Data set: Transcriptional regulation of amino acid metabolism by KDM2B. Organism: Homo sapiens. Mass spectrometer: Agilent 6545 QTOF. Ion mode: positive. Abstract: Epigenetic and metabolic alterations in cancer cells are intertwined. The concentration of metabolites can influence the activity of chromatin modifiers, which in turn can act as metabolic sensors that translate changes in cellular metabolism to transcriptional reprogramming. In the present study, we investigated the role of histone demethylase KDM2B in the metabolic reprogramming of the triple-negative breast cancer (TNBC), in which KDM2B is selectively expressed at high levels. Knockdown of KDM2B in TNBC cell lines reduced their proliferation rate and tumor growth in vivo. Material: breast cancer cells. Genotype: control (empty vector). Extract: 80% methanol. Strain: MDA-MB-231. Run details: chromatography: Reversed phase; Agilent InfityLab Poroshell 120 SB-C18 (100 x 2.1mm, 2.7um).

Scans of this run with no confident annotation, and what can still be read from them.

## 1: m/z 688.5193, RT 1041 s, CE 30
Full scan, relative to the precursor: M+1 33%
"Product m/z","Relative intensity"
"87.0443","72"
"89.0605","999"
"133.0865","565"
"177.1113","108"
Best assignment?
Ion C34H74NO12+, likely [M+NH4]+ of C34H70O12; structure open. Likely class: Organooxygen compounds.
Structure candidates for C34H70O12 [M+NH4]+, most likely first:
- 0.36 CCCCCCCCCCCCOCCOCCOCCOCCOCCOCCOCCOCCOCCOCCOCCO
- 0.04 CCCCCCCCCCC(C)OCCOCCOCCOCCOCCOCCOCCOCCOCCOCCOCCO (in silico)
- 0.60 other
Peaks:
- 87.0443 = C4H7O2+
- 89.0605 = C4H9O2+
- 133.0865 = C6H13O3+

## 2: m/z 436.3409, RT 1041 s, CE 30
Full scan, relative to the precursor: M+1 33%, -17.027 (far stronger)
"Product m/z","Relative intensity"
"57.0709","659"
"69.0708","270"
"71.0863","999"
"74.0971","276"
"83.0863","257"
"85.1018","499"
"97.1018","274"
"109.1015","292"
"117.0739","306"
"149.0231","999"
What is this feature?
Best ion formula, uncertain: C26H46NO4+.
Peaks:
- 57.0709 = C4H9+
- 69.0708 = C5H9+
- 71.0863 = C5H11+
- 83.0863 = C6H11+
- 85.1018 = C6H13+
- 97.1018 = C7H13+
- 109.1015 = C8H13+
- 149.0231 = C8H5O3+

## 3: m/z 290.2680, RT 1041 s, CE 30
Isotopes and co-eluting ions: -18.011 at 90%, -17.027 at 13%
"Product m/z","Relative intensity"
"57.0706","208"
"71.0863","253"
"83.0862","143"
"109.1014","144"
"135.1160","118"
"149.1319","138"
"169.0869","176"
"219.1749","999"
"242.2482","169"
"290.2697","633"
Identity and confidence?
Ion formula C16H36NO3+; adduct and structure open. This ion alone may not settle the call.

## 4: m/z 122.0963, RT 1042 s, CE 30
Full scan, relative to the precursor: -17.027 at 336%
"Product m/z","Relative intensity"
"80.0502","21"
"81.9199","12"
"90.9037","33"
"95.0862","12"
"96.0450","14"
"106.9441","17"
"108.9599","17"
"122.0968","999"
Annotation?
Best ion formula, uncertain: C8H12N+.

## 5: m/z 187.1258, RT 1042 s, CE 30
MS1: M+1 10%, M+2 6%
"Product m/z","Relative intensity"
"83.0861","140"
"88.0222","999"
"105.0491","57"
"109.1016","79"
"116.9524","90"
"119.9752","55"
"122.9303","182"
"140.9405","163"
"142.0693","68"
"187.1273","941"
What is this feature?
Tentatively 3-cyclohexyl-1,1-dimethylthiourea, CN(C)C(=S)NC1CCCCC1 (C9H18N2S, [M+H]+).
Structure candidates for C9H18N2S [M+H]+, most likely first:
- 0.62 3-cyclohexyl-1,1-dimethylthiourea, CN(C)C(=S)NC1CCCCC1
- 0.38 other
Peaks:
- 83.0861 = C6H11+ (C3H8N2S lost)
- 88.0222 = C3H6NS+ (C6H13N lost)
- 105.0491 = C3H9N2S+ (C6H10 lost)
- 109.1016 = C8H13+ (CH6N2S lost)
- 142.0693 = C7H12NS+ (C2H7N lost)
- 187.1273 = C9H19N2S+ (precursor)

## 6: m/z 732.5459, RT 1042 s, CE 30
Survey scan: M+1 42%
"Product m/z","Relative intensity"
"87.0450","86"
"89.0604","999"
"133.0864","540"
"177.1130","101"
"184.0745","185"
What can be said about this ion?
Tentatively CCCCCCCCCCCCOCCOCCOCCOCCOCCOCCOCCOCCOCCOCCOCCOCCO or a related isomer (C36H74O13, [M+NH4]+). Likely class: Organooxygen compounds.
Structure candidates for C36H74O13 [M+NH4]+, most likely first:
- 0.59 CCCCCCCCCCCCOCCOCCOCCOCCOCCOCCOCCOCCOCCOCCOCCOCCO
- 0.03 CCCCCCCCCCCCC(O)COCCOCCOCCOCCOCCOCCOCCOCCOCCOCCOCCO
- 0.38 other
Peaks:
- 87.0450 = C4H7O2+
- 89.0604 = C4H9O2+
- 133.0864 = C6H13O3+
- 177.1130 = C8H17O4+
- 184.0745 = C9H12O4+•

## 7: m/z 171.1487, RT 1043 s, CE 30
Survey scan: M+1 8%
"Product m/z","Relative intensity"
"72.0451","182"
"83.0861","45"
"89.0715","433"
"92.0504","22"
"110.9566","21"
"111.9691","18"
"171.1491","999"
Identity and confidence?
Tentatively 3-Cyclohexyl-1,1-dimethylurea, CN(C)C(=O)NC1CCCCC1 (C9H18N2O, [M+H]+).
Structure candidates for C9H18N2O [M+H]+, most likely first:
- 0.65 3-Cyclohexyl-1,1-dimethylurea, CN(C)C(=O)NC1CCCCC1
- 0.35 other
Peaks:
- 72.0451 = C3H6NO+ (C6H13N lost)
- 83.0861 = C6H11+ (C3H8N2O lost)
- 89.0715 = C3H9N2O+ (C6H10 lost)
- 92.0504 = C6H6N+ (C3H13NO lost)
- 171.1491 = C9H19N2O+ (precursor)

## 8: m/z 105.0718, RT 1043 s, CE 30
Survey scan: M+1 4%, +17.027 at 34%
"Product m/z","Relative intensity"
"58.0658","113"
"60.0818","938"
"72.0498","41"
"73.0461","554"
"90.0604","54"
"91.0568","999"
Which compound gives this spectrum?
Losses from the precursor: CH4O to 73.0461. No formula scored well. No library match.

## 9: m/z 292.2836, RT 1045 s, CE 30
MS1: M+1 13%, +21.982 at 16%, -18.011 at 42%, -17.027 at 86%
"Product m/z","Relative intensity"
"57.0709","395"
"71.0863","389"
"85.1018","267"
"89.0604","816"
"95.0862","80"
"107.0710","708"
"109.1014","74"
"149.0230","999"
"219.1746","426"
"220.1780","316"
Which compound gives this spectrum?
Ion C16H38NO3+, likely [M+NH4]+ of C16H34O3; structure open. Likely class: Organooxygen compounds.
Structure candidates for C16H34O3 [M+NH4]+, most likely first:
- 0.14 2-(2-dodecoxyethoxy)ethanol, CCCCCCCCCCCCOCCOCCO
- 0.03 2-[2-(9-methylundecoxy)ethoxy]ethanol, CCC(C)CCCCCCCCOCCOCCO
- 0.83 other
Peaks:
- 57.0709 = C4H9+
- 71.0863 = C5H11+
- 85.1018 = C6H13+
- 95.0862 = C7H11+ (C9H27NO3 lost)
- 107.0710 = C4H11O3+ (C12H27N lost)
- 109.1014 = C8H13+ (C8H25NO3 lost)

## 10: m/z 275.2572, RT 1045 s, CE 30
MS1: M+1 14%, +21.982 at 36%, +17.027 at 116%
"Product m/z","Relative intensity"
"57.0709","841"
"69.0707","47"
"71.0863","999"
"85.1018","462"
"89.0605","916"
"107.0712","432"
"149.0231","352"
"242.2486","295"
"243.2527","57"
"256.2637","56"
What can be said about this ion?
[M+H]+ of C16H34O3; probably 2-(2-dodecoxyethoxy)ethanol, CCCCCCCCCCCCOCCOCCO or a near isomer. Likely class: Organooxygen compounds.
Structure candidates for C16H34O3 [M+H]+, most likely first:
- 0.75 2-(2-dodecoxyethoxy)ethanol, CCCCCCCCCCCCOCCOCCO
- 0.25 other
Peaks:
- 57.0709 = C4H9+
- 69.0707 = C5H9+
- 71.0863 = C5H11+
- 85.1018 = C6H13+ (C10H22O3 lost)
- 107.0712 = C4H11O3+ (C12H24 lost)

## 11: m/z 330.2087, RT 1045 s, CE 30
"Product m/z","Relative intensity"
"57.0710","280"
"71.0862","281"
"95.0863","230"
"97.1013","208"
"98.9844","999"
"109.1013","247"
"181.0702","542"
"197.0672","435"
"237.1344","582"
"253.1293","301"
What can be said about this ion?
Small ions: 109.1013 C8H13+, 97.1013 C7H13+, 95.0863 C7H11+, 71.0862 C5H11+. No formula scored well. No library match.

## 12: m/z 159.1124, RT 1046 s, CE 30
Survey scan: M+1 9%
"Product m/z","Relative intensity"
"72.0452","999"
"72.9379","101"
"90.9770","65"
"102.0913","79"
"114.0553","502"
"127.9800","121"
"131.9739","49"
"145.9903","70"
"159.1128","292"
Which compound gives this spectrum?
Tentatively N,N-dimethylmorpholine-4-carboxamide, CN(C)C(=O)N1CCOCC1 (C7H14N2O2, [M+H]+).
Structure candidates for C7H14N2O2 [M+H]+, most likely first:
- 0.54 N,N-dimethylmorpholine-4-carboxamide, CN(C)C(=O)N1CCOCC1
- 0.46 other
Peaks:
- 72.0452 = C3H6NO+ (C4H9NO lost)
- 102.0913 = C5H12NO+ (C2H3NO lost)
- 114.0553 = C5H8NO2+ (C2H7N lost)
- 159.1128 = C7H15N2O2+ (precursor)

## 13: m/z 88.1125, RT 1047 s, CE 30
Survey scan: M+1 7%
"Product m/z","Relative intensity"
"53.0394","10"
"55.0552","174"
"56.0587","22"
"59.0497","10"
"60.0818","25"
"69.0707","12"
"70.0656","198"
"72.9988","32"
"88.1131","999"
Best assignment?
Losses from the precursor: C2H4 to 60.0818. No formula scored well. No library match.

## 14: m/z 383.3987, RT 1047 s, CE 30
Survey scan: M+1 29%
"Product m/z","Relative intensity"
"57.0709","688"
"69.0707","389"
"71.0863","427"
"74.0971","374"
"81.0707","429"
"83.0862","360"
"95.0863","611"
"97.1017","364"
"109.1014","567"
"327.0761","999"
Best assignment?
Small ions: 109.1014 C8H13+, 97.1017 C7H13+, 95.0863 C7H11+, 83.0862 C6H11+, 81.0707 C6H9+, 74.0971 C4H12N+, 71.0863 C5H11+, 69.0707 C5H9+. No formula scored well. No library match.

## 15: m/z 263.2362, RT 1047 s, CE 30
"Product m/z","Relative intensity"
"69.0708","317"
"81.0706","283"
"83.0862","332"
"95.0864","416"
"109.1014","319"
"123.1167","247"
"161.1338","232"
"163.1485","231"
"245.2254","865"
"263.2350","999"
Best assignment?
Small ions: 163.1485 C12H19+, 123.1167 C9H15+, 109.1014 C8H13+, 95.0864 C7H11+, 83.0862 C6H11+, 81.0706 C6H9+. No formula scored well. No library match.

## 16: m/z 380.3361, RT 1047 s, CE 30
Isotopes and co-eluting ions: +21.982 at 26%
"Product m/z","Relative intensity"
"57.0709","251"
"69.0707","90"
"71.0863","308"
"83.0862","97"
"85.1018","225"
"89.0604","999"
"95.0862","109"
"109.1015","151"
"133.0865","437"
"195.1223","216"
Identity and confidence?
[M+NH4]+ of C20H42O5; probably 3,6,9,12-Tetraoxatetracosan-1-ol, CCCCCCCCCCCCOCCOCCOCCOCCO or a near isomer. Likely class: Organooxygen compounds.
Structure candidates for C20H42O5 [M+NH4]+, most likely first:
- 0.77 3,6,9,12-Tetraoxatetracosan-1-ol, CCCCCCCCCCCCOCCOCCOCCOCCO
- 0.05 2-[2-[2-[2-(5-methylundecoxy)ethoxy]ethoxy]ethoxy]ethanol, CCCCCCC(C)CCCCOCCOCCOCCOCCO
- 0.18 other
Peaks:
- 57.0709 = C4H9+
- 69.0707 = C5H9+
- 71.0863 = C5H11+
- 83.0862 = C6H11+
- 85.1018 = C6H13+
- 95.0862 = C7H11+
- 109.1015 = C8H13+

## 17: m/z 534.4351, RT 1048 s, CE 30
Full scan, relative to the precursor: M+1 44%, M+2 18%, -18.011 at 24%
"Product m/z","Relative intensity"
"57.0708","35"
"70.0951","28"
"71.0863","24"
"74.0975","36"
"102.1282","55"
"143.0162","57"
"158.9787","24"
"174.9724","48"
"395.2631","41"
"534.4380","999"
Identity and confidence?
Small ions: 102.1282 C6H16N+, 71.0863 C5H11+. No formula scored well. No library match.

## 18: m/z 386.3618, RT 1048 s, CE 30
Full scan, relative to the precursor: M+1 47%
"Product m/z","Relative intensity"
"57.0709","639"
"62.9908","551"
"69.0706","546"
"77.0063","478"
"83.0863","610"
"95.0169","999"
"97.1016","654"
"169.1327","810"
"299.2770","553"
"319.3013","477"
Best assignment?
Best ion formula, uncertain: C23H48NO3+.
Peaks:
- 57.0709 = C4H9+
- 69.0706 = C5H9+
- 83.0863 = C6H11+
- 97.1016 = C7H13+
- 319.3013 = C22H39O+ (CH9NO2 lost)

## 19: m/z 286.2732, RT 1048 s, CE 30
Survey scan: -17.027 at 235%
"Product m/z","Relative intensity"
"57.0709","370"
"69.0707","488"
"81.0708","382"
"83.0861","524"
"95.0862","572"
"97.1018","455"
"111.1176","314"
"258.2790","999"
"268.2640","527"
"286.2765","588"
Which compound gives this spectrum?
Ion formula C17H36NO2+; adduct and structure open.
Peaks:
- 57.0709 = C4H9+
- 69.0707 = C5H9+
- 81.0708 = C6H9+
- 83.0861 = C6H11+
- 95.0862 = C7H11+ (C10H25NO2 lost)
- 97.1018 = C7H13+ (C10H23NO2 lost)
- 111.1176 = C8H15+ (C9H21NO2 lost)
- 268.2640 = C17H34NO+ (H2O lost)
- 286.2765 = C17H36NO2+ (precursor)

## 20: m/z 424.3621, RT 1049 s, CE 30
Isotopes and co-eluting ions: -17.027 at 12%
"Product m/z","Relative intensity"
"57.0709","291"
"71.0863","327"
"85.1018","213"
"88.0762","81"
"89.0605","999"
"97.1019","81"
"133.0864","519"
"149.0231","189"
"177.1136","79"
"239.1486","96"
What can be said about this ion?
Tentatively Laureth-5, CCCCCCCCCCCCOCCOCCOCCOCCOCCO or a related isomer (C22H46O6, [M+NH4]+). Likely class: Organooxygen compounds.
Structure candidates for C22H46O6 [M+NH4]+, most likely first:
- 0.66 Laureth-5, CCCCCCCCCCCCOCCOCCOCCOCCOCCO
- 0.07 CCCCCC(C)CCCCCOCCOCCOCCOCCOCCO
- 0.06 CCCCCCCCC(C)CCOCCOCCOCCOCCOCCO
- 0.03 CCCCCCC(C)CCCCOCCOCCOCCOCCOCCO
- 0.18 other
Peaks:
- 57.0709 = C4H9+
- 71.0863 = C5H11+
- 85.1018 = C6H13+
- 97.1019 = C7H13+

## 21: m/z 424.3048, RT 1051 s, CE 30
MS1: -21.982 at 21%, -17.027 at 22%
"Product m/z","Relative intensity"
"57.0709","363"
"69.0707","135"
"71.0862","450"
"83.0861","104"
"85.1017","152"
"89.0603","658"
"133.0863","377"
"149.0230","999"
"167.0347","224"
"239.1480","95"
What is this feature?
Small ions: 133.0863 C6H13O3+, 89.0603 C4H9O2+, 85.1017 C6H13+, 83.0861 C6H11+, 71.0862 C5H11+, 69.0707 C5H9+. Often a marker: 133.0863 (polyethylene glycol unit), 89.0603 (polyethylene glycol unit); isomers are possible. No formula scored well. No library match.

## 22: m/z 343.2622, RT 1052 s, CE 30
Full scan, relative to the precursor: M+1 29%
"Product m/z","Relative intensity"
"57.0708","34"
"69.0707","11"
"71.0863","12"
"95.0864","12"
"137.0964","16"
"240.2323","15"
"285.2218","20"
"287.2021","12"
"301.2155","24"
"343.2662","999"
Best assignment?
Best ion formula, uncertain: C23H35O2+.
Peaks:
- 57.0708 = C4H9+
- 69.0707 = C5H9+
- 71.0863 = C5H11+
- 95.0864 = C7H11+
- 137.0964 = C9H13O+
- 285.2218 = C20H29O+ (C3H6O lost)
- 287.2021 = C19H27O2+ (C4H8 lost)
- 343.2662 = C23H35O2+ (precursor)

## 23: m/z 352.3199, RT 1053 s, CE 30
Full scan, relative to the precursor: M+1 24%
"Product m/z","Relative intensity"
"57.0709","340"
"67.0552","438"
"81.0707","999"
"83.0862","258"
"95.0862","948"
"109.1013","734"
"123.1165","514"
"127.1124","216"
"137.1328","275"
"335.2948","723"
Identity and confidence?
A weak lead: FA 22:3, C22H38O2, [M+NH4]+.
Peaks:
- 57.0709 = C4H9+
- 67.0552 = C5H7+
- 81.0707 = C6H9+
- 83.0862 = C6H11+
- 95.0862 = C7H11+
- 109.1013 = C8H13+
- 123.1165 = C9H15+
- 127.1124 = C8H15O+
- 137.1328 = C10H17+
- 335.2948 = C22H39O2+ (NH3 lost)

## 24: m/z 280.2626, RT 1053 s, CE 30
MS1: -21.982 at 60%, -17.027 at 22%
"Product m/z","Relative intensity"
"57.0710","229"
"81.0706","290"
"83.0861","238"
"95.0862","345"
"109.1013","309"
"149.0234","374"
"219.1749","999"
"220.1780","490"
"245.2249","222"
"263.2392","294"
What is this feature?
Best ion formula, uncertain: C18H34NO+.

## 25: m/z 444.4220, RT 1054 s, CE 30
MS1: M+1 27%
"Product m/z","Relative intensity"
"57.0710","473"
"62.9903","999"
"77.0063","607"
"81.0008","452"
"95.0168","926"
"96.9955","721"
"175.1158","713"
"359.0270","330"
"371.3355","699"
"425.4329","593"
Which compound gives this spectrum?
No formula scored well. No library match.

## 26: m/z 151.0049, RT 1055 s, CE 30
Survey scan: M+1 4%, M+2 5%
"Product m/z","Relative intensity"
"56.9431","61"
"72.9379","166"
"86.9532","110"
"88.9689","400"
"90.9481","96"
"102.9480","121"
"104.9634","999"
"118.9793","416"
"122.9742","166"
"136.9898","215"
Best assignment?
Likely inorganic or metal-containing ion.

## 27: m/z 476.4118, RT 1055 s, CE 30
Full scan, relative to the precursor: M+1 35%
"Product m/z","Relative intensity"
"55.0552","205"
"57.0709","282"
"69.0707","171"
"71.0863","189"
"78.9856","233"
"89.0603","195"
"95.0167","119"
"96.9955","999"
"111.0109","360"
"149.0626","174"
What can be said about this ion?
Small ions: 89.0603 C4H9O2+, 71.0863 C5H11+, 69.0707 C5H9+. Often a marker: 89.0603 (polyethylene glycol unit); isomers are possible. No formula scored well. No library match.

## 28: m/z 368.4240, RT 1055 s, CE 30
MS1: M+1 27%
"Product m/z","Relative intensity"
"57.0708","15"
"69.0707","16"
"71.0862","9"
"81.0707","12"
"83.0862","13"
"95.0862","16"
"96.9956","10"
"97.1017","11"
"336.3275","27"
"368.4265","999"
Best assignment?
Best ion formula, uncertain: C25H54N+.

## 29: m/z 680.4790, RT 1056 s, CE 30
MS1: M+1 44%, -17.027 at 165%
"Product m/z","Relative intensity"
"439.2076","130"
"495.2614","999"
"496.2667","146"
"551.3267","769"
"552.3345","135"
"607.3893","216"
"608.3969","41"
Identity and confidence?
Best ion formula, uncertain: C42H67NO4P+. This scan alone may not settle the call.

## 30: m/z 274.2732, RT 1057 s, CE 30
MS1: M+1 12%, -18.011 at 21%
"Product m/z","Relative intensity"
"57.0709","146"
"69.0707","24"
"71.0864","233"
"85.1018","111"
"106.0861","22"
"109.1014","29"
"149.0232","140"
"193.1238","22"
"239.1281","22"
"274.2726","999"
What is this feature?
Small ions: 106.0861 C4H12NO2+, 85.1018 C6H13+, 71.0864 C5H11+, 69.0707 C5H9+. No formula scored well. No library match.

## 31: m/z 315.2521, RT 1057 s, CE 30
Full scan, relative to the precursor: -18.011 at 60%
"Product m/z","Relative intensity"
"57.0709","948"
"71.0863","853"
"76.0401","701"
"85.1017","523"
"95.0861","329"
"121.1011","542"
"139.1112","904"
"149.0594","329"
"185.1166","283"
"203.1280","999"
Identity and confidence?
Tentatively Dibutyl sebacate, CCCCOC(=O)CCCCCCCCC(=O)OCCCC or a related isomer (C18H34O4, [M+H]+).
Peaks:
- 57.0709 = C4H9+
- 71.0863 = C5H11+
- 85.1017 = C6H13+
- 95.0861 = C7H11+
- 121.1011 = C9H13+ (C9H22O4 lost)
- 139.1112 = C9H15O+ (C9H20O3 lost)
- 203.1280 = C10H19O4+ (C8H16 lost)

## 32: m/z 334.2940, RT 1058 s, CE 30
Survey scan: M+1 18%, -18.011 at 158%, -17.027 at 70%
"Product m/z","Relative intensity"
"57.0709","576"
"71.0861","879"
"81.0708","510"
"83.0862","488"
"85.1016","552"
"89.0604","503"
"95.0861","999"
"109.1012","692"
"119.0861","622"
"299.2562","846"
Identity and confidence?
A weak lead: MG 15:0, C18H36O4, [M+NH4]+.
Peaks:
- 57.0709 = C4H9+
- 71.0861 = C5H11+
- 81.0708 = C6H9+
- 83.0862 = C6H11+
- 85.1016 = C6H13+
- 95.0861 = C7H11+
- 109.1012 = C8H13+
- 119.0861 = C9H11+

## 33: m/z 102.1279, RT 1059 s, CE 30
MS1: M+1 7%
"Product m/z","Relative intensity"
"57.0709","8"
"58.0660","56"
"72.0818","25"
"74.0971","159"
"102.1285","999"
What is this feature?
[M+H]+ of C6H15N, probably Triethylamine, CCN(CC)CC. Likely class: Organonitrogen compounds.
Structure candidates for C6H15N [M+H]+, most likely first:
- 0.77 Triethylamine, CCN(CC)CC
- 0.23 other
Peaks:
- 57.0709 = C4H9+ (C2H7N lost)
- 58.0660 = C3H8N+ (C3H8 lost)
- 72.0818 = C4H10N+ (C2H6 lost)
- 74.0971 = C4H12N+ (C2H4 lost)
- 102.1285 = C6H16N+ (precursor)

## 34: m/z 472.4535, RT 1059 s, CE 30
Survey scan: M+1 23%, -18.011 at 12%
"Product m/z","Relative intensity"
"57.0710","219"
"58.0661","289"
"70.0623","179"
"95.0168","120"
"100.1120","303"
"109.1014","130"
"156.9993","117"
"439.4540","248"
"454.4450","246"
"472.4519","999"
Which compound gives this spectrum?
Losses from the precursor: H2O to 454.4450. Small ions: 109.1014 C8H13+, 100.1120 C6H14N+. No formula scored well. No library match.
